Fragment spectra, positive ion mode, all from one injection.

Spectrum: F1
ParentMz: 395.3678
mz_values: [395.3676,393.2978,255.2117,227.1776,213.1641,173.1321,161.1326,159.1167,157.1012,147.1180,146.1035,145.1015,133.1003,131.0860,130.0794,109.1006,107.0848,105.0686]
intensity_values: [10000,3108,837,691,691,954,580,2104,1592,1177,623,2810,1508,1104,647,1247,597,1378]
ann: ["precursor",null,"C19H27+","C17H23+","C16H21+","C13H17+","C12H17+","C12H15+","C12H13+",null,null,"C11H13+","C10H13+","C10H11+",null,"C8H13+","C8H11+",null]
Call: Best ion formula, uncertain: C29H47+. A better scan would help confirm this. Estimated probability 0.86. Eluted at 10.0 min.
Possible structures (probability): Ikshusterol, CCC(CCC(C)C1CCC2C3C(O)C=C4CC(O)CCC4(C)C3CCC12C)C(C)C as [M+H-2H2O]+ (0.15) | Stigmast-4-ene-3,6-diol, CCC(CCC(C)C1CCC2C3CC(O)C4=CC(O)CCC4(C)C3CCC12C)C(C)C as [M+H-2H2O]+ (0.04) | CCC(CCC(C)C1CCC2C3C=CC4=CC=CCC4(C)C3CCC12C)C(C)C as [M+H]+ (0.03) | other (0.78)

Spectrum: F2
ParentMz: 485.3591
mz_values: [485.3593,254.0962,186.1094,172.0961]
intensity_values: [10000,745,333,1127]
ann: ["precursor",null,null,"C8H14NO3+"]
Call: Best ion formula, uncertain: C26H49N2O6+. Estimated probability 0.64. Eluted at 10.3 min.
Possible structures for C26H48N2O6 [M+H]+ (probability): CCCNC(=O)CCC(NC(=O)CCCCCCCCCCCCCCCCC(=O)O)C(=O)O (0.36) | CC(=O)NCCCCC(NC(=O)CCCCCCCCCCCCCCCCC(=O)O)C(=O)O (0.09) | CC(C)NC(=O)CCC(NC(=O)CCCCCCCCCCCCCCCCC(=O)O)C(=O)O (0.05) | other (0.50)

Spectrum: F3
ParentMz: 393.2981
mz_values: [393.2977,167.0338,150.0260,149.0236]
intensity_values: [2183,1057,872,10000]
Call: Ion C22H42NaO4+, likely [M+Na]+ of C22H42O4; structure open. Eluted at 10.0 min.

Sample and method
Organism: Cyanobacteria
Mass spectrometer: maXis
Title: Cyanobacteria Plate 32 33 34
